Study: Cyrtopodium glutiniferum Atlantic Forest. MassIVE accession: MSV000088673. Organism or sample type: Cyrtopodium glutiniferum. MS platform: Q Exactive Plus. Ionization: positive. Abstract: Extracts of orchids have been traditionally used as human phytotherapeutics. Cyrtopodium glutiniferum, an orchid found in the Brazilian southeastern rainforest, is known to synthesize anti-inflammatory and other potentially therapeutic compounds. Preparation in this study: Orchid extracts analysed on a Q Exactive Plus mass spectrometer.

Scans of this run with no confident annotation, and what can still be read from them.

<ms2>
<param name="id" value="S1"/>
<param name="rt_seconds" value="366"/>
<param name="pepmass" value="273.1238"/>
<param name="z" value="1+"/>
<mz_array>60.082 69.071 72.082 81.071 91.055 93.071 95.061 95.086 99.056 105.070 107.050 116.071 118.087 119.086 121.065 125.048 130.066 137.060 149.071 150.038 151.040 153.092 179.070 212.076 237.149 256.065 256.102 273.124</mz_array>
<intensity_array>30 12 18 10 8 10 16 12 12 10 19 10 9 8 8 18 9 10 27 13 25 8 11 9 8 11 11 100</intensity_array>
<ann>"C3H10N+" "C5H9+" "C4H10N+" "C6H9+" "C7H7+" "C7H9+" "C5H7N2+" "C7H11+" "C4H7N2O+" "C8H9+" "C7H7O+" "C5H10NO2+" "C5H12NO2+" "C9H11+" "C8H9O+" "C6H7NO2+•" "C9H8N+" "C8H9O2+" "C8H9N2O+" "" "C8H7O3+" "C9H13O2+" "C10H11O3+" "" "" "" "" "C15H17N2O3+ (precursor)"</ann>
</ms2>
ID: C15H17N2O3+; most likely C15H16N2O3 as [M+H]+. No structure assigned. Estimated probability 0.82.

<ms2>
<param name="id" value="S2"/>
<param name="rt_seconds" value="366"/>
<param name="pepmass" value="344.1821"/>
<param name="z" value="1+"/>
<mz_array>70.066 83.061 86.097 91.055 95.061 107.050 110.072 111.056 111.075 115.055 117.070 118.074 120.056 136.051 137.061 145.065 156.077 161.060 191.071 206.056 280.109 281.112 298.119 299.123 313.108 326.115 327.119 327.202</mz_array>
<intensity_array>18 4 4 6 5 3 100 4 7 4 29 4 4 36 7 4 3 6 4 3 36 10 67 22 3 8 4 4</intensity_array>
<ann>"C4H8N+" "C4H7N2+" "" "C7H7+" "C5H7N2+" "" "C5H8N3+" "C5H7N2O+" "" "" "C9H9+" "" "C6H6N3+" "C6H6N3O+" "C8H9O2+" "" "" "C10H9O2+" "" "" "" "" "" "" "" "" "" ""</ann>
</ms2>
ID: Best ion formula, uncertain: C15H26N3O6+. The call may need more than this one scan. Estimated probability 0.61.

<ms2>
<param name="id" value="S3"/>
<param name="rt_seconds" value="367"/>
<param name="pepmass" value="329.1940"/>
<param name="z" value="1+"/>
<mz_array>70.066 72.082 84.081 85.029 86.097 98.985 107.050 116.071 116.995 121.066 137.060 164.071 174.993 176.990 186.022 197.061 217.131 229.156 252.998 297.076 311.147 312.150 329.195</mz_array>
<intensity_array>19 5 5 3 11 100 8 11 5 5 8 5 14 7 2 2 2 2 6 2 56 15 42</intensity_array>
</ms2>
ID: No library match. No formula scored well. By mass alone: 121.066 C8H9O+, 116.071 C5H10NO2+, 107.050 C7H7O+, 86.097 C5H12N+, 84.081 C5H10N+.

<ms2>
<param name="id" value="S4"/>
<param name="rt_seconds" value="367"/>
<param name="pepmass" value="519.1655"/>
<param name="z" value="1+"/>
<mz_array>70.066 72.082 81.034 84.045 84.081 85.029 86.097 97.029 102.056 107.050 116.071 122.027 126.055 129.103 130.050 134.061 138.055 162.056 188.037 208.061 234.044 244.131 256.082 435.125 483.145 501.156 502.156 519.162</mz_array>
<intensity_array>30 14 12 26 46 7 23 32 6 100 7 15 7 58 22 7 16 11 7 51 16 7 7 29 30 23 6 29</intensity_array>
<ann>"C4H8N+" "C4H10N+" "C5H5O+" "C4H6NO+" "C5H10N+" "C4H5O2+" "C5H12N+" "C5H5O2+" "C4H8NO2+" "C7H7O+" "C5H10NO2+" "C3H8NO2S+" "C6H8NO2+" "C6H13N2O+" "C5H8NO3+" "C8H8NO+" "C7H8NO2+" "C9H8NO2+" "" "C10H10NO4+" "" "" "C11H14NO6+" "C20H23N2O7S+" "C21H27N2O9S+" "C21H29N2O10S+" "" "C21H31N2O11S+ (precursor)"</ann>
</ms2>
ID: Best ion formula, uncertain: C21H31N2O11S+. Estimated probability 0.59.

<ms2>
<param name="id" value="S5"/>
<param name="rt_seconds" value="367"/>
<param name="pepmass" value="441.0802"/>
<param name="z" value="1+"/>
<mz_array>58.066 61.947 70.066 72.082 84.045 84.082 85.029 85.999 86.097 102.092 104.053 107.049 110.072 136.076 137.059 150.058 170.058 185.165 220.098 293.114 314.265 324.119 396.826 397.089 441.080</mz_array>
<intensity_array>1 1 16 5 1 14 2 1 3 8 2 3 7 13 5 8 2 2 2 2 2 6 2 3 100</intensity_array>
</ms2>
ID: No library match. No formula scored well. By mass alone: 136.076 C8H10NO+, 110.072 C5H8N3+, 107.049 C7H7O+, 102.092 C5H12NO+, 86.097 C5H12N+, 85.029 C4H5O2+, 84.082 C5H10N+, 84.045 C4H6NO+, 58.066 C3H8N+.

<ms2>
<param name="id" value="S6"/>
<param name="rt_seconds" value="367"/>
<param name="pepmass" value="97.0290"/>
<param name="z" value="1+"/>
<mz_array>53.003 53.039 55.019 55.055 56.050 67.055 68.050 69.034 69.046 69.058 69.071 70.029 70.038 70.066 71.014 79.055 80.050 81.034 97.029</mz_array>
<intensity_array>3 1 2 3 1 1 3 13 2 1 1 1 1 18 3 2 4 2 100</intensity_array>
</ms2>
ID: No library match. No formula scored well. Mass differences fit CO to 69.034, C2H2O to 55.019. By mass alone: 81.034 C5H5O+.

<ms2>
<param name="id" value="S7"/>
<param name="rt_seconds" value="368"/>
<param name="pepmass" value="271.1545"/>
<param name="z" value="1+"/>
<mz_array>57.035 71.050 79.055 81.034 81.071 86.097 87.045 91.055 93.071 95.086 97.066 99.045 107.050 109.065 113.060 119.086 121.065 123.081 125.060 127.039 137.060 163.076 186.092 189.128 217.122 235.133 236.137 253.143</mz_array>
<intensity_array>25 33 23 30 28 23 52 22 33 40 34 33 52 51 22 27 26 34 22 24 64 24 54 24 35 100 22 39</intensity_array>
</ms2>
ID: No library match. No formula scored well. Mass differences fit 2 H2O to 235.133, 3 H2O to 217.122. By mass alone: 127.039 C6H7O3+, 125.060 C7H9O2+, 123.081 C8H11O+, 121.065 C8H9O+, 119.086 C9H11+, 113.060 C6H9O2+, 109.065 C7H9O+, 107.050 C7H7O+, 99.045 C5H7O2+, 97.066 C6H9O+, 95.086 C7H11+, 93.071 C7H9+, 91.055 C7H7+, 87.045 C4H7O2+, 81.071 C6H9+, 81.034 C5H5O+, 71.050 C4H7O+.

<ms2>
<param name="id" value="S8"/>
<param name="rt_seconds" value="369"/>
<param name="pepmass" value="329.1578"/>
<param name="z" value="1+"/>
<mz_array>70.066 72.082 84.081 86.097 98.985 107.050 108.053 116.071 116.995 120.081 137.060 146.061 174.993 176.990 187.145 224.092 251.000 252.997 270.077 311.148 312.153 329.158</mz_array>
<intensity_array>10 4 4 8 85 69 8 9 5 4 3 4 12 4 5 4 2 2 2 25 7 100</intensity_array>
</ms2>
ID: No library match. No formula scored well. Mass differences fit H2O to 311.148. By mass alone: 116.071 C5H10NO2+, 107.050 C7H7O+, 86.097 C5H12N+, 84.081 C5H10N+, 70.066 C4H8N+.

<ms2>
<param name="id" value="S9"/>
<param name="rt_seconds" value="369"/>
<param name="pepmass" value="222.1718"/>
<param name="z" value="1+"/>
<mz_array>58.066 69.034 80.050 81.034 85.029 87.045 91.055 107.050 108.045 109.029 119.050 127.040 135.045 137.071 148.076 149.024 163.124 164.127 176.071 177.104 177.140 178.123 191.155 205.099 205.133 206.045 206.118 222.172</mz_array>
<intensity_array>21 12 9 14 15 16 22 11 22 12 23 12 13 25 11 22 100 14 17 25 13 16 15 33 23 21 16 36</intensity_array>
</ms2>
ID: Best ion formula, uncertain: C11H20N5+. The call may need more than this one scan.

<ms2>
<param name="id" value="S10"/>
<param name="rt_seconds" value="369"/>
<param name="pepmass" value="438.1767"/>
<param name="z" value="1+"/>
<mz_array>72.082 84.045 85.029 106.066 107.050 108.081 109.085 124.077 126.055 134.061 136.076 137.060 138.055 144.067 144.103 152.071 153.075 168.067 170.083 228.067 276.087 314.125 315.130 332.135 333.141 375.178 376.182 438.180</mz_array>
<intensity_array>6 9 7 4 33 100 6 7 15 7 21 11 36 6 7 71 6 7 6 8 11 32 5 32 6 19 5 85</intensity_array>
<ann>"C4H10N+" "C4H6NO+" "C4H5O2+" "C7H8N+" "C7H7O+" "C7H10N+" "" "C7H10NO+" "C6H8NO2+" "C8H8NO+" "C8H10NO+" "C8H9O2+" "C7H8NO2+" "C6H10NO3+" "C7H14NO2+" "C8H10NO2+" "" "C8H10NO3+" "C8H12NO3+" "C13H10NO3+" "C14H14NO5+" "C14H20NO7+" "" "C14H22NO8+" "" "" "" "C21H28NO9+ (precursor)"</ann>
</ms2>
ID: Best ion formula, uncertain: C21H28NO9+. A better scan would help confirm this. Estimated probability 0.81.

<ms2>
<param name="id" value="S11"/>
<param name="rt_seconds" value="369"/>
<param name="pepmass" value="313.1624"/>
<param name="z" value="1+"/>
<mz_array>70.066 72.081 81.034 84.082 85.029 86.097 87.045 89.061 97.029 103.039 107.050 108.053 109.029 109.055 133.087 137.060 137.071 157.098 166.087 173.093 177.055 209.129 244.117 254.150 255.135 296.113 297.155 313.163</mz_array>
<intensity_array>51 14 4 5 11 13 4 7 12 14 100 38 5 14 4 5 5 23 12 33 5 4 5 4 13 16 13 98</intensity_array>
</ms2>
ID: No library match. Tentative formulas, best first: C12H21N6O4+, score 0.26. By mass alone: 166.087 C9H12NO2+, 157.098 C7H13N2O2+, 107.050 C7H7O+, 103.039 C4H7O3+, 97.029 C5H5O2+, 89.061 C4H9O2+, 86.097 C5H12N+, 85.029 C4H5O2+, 84.082 C5H10N+, 72.081 C4H10N+, 70.066 C4H8N+.

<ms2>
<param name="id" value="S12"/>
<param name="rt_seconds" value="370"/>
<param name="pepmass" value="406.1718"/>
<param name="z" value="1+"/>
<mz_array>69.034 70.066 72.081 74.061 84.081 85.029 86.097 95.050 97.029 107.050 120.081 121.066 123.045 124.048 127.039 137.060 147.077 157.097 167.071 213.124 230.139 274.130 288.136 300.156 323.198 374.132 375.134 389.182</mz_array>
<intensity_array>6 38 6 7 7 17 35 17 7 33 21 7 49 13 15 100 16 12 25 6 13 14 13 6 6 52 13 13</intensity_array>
<ann>"C4H5O+" "" "" "" "" "C4H5O2+" "" "C6H7O+" "C5H5O2+" "C7H7O+" "" "C8H9O+" "C7H7O2+" "" "C6H7O3+" "C8H9O2+" "" "" "C9H11O3+" "" "C11H20NO4+" "C12H20NO6+" "" "" "" "" "" ""</ann>
</ms2>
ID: Best ion formula, uncertain: C17H28NO10+. Estimated probability 0.79.

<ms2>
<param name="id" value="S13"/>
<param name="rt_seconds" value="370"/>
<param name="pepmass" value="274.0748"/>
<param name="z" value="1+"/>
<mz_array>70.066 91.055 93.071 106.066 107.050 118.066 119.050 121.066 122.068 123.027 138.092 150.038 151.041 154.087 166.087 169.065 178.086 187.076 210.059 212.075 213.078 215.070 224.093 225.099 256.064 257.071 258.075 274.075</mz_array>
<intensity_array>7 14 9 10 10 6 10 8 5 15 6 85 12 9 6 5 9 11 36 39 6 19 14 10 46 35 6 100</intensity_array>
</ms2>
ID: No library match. Tentative formulas, best first: C11H16NO5S+, score 0.86. If right, neutral C11H15NO5S, [M+H]+. If C11H16NO5S+: fragment formulas: 256.064 C11H14NO4S+, 224.093 C11H14NO4+, 212.075 C10H14NO2S+, 210.059 C10H12NO2S+, 178.086 C10H12NO2+, 166.087 C9H12NO2+, 154.087 C8H12NO2+, 150.038 C8H8NS+, 138.092 C8H12NO+, 123.027 C7H7S+, 121.066 C8H9O+, 119.050 C8H7O+, 118.066 C8H8N+, 107.050 C7H7O+, 106.066 C7H8N+, 93.071 C7H9+, 91.055 C7H7+, 70.066 C4H8N+. Mass differences fit H2O to 256.064, CH2O2 + H2O to 210.059.

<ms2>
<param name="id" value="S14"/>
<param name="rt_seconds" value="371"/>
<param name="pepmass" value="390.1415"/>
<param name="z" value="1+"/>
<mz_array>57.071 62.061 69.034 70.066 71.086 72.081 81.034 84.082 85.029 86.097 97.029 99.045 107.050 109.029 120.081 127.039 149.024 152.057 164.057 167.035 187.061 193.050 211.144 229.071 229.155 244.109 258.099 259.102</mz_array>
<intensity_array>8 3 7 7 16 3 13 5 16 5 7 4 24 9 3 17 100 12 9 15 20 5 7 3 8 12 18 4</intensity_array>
<ann>"C4H9+" "" "C4H5O+" "C4H8N+" "C5H11+" "" "C5H5O+" "C5H10N+" "C4H5O2+" "C5H12N+" "C5H5O2+" "C5H7O2+" "C7H7O+" "C6H5O2+" "" "C6H7O3+" "C8H5O3+" "C5H6N5O+" "" "C8H7O4+" "C8H11O5+" "C10H9O4+" "" "" "" "C13H14N3O2+" "" ""</ann>
</ms2>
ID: [M+H]+ of C17H19N5O6; a weak lead is O=c1[nH]c(NCc2ccc(O)cc2)nc2c1ncn2C1OC(CO)C(O)C1O or something close to it. Estimated probability 0.51.
Structure candidates for C17H19N5O6 [M+H]+, most likely first: 29% O=c1[nH]c(NCc2ccc(O)cc2)nc2c1ncn2C1OC(CO)C(O)C1O; 71% other

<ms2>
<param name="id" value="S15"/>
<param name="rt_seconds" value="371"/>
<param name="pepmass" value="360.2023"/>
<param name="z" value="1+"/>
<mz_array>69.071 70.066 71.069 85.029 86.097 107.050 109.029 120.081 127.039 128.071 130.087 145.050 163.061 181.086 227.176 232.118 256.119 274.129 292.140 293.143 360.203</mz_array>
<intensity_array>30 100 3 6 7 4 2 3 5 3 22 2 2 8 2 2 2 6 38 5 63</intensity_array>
<ann>"C5H9+" "C4H8N+" "" "C4H5O2+" "C5H12N+" "C7H7O+" "" "" "C6H7O3+" "" "C6H12NO2+" "" "" "C10H13O3+" "" "" "" "C12H20NO6+" "C12H22NO7+" "" "C17H30NO7+ (precursor)"</ann>
</ms2>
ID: C17H30NO7+; most likely C17H29NO7 as [M+H]+. No structure assigned. Estimated probability 0.77.

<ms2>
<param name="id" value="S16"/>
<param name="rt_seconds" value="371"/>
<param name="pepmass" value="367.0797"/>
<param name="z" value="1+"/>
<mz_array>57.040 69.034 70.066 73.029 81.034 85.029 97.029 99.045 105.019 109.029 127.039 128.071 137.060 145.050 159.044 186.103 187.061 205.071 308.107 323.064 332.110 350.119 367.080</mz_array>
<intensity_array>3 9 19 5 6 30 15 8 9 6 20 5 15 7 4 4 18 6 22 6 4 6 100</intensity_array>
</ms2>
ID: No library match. No formula scored well. By mass alone: 145.050 C6H9O4+, 127.039 C6H7O3+, 109.029 C6H5O2+, 105.019 C3H5O4+, 99.045 C5H7O2+, 97.029 C5H5O2+, 81.034 C5H5O+, 73.029 C3H5O2+, 70.066 C4H8N+, 69.034 C4H5O+.

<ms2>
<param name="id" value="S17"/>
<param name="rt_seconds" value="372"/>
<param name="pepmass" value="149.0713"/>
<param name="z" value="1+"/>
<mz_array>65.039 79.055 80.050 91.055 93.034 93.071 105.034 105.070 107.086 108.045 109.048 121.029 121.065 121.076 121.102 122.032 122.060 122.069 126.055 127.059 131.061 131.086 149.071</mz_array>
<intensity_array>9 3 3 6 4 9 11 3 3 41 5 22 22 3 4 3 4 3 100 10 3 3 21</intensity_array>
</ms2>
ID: Best ion formula, uncertain: C8H9N2O+.

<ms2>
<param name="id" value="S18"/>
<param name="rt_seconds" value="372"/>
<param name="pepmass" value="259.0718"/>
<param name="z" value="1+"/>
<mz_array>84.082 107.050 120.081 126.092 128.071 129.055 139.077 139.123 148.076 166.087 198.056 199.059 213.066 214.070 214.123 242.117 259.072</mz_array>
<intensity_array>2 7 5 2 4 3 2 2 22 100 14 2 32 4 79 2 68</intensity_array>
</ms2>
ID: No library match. No formula scored well. Mass differences fit CH2O2 to 213.066. By mass alone: 148.076 C9H10NO+, 107.050 C7H7O+.

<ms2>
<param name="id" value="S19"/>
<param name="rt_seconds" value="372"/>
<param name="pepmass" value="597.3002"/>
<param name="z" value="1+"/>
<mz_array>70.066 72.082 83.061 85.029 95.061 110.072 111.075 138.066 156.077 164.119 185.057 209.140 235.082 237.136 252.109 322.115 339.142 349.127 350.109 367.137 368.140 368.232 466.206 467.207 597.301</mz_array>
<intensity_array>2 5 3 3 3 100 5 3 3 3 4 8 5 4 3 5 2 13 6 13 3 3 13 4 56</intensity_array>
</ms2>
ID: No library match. Tentative formulas, best first: C24H45N4O13+, score 0.16. By mass alone: 110.072 C5H8N3+.
